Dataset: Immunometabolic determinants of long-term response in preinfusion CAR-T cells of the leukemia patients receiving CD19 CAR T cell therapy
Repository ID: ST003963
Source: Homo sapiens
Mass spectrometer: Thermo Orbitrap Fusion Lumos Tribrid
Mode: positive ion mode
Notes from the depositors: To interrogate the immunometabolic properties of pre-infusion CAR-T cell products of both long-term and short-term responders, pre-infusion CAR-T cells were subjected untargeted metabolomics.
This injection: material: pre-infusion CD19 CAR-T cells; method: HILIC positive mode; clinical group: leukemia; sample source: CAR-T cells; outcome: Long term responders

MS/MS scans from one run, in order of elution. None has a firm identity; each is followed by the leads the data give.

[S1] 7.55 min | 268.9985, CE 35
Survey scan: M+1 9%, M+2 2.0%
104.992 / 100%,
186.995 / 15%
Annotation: Likely salt cluster ion: C6H9O6Na4+.

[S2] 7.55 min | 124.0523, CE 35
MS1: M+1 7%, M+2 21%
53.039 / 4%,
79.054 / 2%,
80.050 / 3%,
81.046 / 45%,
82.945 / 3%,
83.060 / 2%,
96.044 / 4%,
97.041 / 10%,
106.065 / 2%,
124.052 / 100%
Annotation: Precursor loses HCN to 97.041, HNCO to 81.046. Fragments with one fitting formula: 96.044 C5H6NO+, 80.050 C5H6N+, 53.039 C4H5+.

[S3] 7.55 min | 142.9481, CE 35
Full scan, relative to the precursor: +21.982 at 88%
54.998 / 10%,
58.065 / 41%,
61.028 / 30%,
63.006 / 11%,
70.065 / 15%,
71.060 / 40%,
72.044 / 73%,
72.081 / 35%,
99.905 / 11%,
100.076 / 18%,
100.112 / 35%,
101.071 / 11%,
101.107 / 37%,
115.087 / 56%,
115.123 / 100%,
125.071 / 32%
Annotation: No confident match or formula.

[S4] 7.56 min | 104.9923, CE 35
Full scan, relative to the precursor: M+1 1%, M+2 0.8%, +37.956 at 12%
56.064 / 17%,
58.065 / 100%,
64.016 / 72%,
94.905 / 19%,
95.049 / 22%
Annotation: No confident match or formula.

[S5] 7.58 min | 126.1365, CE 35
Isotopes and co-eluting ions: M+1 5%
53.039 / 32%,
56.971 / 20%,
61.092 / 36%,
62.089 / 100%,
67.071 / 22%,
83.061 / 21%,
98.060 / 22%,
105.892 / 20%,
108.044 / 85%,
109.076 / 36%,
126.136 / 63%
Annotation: No annotation.

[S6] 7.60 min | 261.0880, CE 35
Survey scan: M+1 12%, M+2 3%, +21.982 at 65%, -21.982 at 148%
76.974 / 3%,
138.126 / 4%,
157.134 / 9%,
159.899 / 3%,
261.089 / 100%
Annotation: 4-(2-Hydroxyethyl)-1-piperazineethanesulfonic acid, O=S(=O)(O)CCN1CCN(CCO)CC1; C8H18N2O4S, [M+Na]+. No standard was run. Class: Diazinanes. A better scan would help confirm this.
Chance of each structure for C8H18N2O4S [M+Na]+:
- 0.91 4-(2-Hydroxyethyl)-1-piperazineethanesulfonic acid, O=S(=O)(O)CCN1CCN(CCO)CC1
- 0.09 none of these
Fragment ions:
- 138.126 C7H17NNa+
- 157.134 C8H17N2O+ (*CCN1CCN(CCO)CC1)
- 261.089 C8H18N2NaO4S+ (precursor)

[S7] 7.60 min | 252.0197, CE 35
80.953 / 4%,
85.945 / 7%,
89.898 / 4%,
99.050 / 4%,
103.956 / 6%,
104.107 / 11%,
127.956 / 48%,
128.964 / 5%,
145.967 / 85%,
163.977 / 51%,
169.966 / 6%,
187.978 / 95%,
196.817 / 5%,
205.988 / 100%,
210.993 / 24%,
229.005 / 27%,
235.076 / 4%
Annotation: Likely inorganic or metal-containing ion.

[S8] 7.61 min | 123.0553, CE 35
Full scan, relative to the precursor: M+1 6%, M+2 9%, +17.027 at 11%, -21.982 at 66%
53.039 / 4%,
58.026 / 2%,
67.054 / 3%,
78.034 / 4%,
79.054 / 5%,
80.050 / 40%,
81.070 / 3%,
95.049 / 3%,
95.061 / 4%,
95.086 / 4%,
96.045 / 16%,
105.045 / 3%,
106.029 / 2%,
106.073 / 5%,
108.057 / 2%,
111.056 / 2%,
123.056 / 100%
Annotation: Likely Nicotinamide, NC(=O)c1cccnc1 or a close isomer (C6H6N2O, [M+H]+). Class: Pyridines and derivatives.
Chance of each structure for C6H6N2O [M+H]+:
- 0.47 Nicotinamide, NC(=O)c1cccnc1
- 0.53 none of these
Fragment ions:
- 53.039 C4H5+ (loss of C2H2N2O)
- 67.054 C5H7+ (loss of CN2O)
- 78.034 C5H4N+ (loss of CH3NO)
- 80.050 C5H6N+ (loss of HNCO)
- 95.061 C5H7N2+ (loss of CO)
- 96.045 C5H6NO+ (loss of HCN)
- 105.045 C6H5N2+ (loss of H2O)
- 106.029 C6H4NO+ (loss of NH3)
- 123.056 C6H7N2O+ (precursor)

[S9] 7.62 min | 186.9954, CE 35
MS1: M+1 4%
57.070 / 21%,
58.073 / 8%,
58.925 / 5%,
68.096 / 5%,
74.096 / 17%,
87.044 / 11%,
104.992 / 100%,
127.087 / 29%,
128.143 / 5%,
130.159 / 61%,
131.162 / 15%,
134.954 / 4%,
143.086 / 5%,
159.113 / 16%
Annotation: Unassigned.

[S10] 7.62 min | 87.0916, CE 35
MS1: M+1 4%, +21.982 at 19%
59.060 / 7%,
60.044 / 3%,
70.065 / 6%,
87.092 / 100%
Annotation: Likely formula C4H10N2 ([M+H]+, ion C4H11N2+).
Chance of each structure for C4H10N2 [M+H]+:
- 0.23 Piperazine, C1CNCCN1
- 0.05 2-methylazetidin-2-amine, CC1(N)CCN1
- 0.04 pyrrolidin-3-amine, NC1CCNC1
- 0.68 none of these
Fragment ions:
- 59.060 C2H7N2+ (loss of C2H4)
- 70.065 C4H8N+ (loss of NH3)
- 87.092 C4H11N2+ (precursor)

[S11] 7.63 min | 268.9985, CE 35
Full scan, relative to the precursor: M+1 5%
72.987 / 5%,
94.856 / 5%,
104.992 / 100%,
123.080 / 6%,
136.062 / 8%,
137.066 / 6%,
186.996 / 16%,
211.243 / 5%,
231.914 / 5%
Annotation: Likely salt cluster ion: C6H9O6Na4+.

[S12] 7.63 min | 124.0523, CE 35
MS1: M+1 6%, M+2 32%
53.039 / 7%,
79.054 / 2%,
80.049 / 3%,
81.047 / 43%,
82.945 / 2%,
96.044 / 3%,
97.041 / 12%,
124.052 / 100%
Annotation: Precursor loses HCN to 97.041, HNCO to 81.047. Fragments with one fitting formula: 96.044 C5H6NO+, 80.049 C5H6N+, 79.054 C6H7+, 53.039 C4H5+.

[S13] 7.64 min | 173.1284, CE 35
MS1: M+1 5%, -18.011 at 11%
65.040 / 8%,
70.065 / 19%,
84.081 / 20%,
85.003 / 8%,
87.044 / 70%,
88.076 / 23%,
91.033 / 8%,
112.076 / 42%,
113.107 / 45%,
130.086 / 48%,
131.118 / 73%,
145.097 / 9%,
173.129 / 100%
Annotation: [M+H]+ of C8H16N2O2; a weak lead is 1-[4-(2-hydroxyethyl)piperazin-1-yl]ethanone, CC(=O)N1CCN(CCO)CC1 or something close to it.
Chance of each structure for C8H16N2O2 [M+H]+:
- 0.40 1-[4-(2-hydroxyethyl)piperazin-1-yl]ethanone, CC(=O)N1CCN(CCO)CC1
- 0.11 2-piperazin-1-ylethyl acetate, CC(=O)OCCN1CCNCC1
- 0.49 none of these
Fragment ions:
- 70.065 C4H8N+
- 84.081 C5H10N+ (loss of C3H7NO2)
- 87.044 C4H7O2+ (loss of C4H10N2)
- 88.076 C4H10NO+ (loss of C4H7NO)
- 112.076 C6H10NO+ (loss of C2H7NO)
- 113.107 C6H13N2+ (loss of C2H4O2)
- 130.086 C6H12NO2+ (loss of C2H5N)
- 131.118 C6H15N2O+ (loss of C2H2O)
- 145.097 C6H13N2O2+ (loss of C2H4)
- 173.129 C8H17N2O2+ (precursor)

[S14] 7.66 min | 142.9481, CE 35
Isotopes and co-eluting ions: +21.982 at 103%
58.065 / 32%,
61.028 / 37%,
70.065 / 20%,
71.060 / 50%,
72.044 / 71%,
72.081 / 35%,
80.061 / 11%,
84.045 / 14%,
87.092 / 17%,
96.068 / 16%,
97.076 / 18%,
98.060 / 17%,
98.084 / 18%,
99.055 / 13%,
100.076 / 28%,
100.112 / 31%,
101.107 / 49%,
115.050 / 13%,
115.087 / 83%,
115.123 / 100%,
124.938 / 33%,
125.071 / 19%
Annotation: Precursor loses H2O to 124.938.

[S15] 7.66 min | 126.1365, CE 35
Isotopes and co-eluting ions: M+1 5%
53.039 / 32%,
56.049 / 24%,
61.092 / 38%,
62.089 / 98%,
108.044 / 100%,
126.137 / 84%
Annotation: No annotation.

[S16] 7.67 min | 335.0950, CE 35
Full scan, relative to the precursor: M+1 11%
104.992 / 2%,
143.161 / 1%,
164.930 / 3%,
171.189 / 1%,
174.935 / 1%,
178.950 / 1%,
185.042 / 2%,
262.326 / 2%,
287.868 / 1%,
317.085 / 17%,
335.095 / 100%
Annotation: Tentative composition C11H20NaO10+. A better scan would help confirm this.
Fragment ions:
- 185.042 C6H10NaO5+
- 317.085 C11H18NaO9+ (loss of H2O)
- 335.095 C11H20NaO10+ (precursor)

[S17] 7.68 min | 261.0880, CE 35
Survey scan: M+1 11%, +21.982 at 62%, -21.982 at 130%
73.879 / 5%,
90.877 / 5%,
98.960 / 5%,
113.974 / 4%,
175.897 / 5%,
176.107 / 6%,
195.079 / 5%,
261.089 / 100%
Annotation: Tentative composition C8H18N2NaO4S+. A better scan would help confirm this.

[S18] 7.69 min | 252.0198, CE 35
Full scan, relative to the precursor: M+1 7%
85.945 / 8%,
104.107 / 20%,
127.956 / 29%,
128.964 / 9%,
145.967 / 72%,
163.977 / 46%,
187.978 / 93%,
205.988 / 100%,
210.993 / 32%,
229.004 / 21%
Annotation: Likely inorganic or metal-containing ion.

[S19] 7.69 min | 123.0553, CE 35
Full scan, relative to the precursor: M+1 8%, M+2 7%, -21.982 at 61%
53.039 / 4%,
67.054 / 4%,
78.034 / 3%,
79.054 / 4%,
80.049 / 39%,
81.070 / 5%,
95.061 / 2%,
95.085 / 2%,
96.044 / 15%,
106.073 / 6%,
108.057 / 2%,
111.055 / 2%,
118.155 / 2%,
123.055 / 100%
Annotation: Likely Nicotinamide, NC(=O)c1cccnc1 or a close isomer (C6H6N2O, [M+H]+). Class: Pyridines and derivatives.
Chance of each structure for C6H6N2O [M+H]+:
- 0.47 Nicotinamide, NC(=O)c1cccnc1
- 0.53 none of these
Fragment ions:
- 53.039 C4H5+ (loss of C2H2N2O)
- 67.054 C5H7+ (loss of CN2O)
- 78.034 C5H4N+ (loss of CH3NO)
- 80.049 C5H6N+ (loss of HNCO)
- 95.061 C5H7N2+ (loss of CO)
- 96.044 C5H6NO+ (loss of HCN)
- 123.055 C6H7N2O+ (precursor)
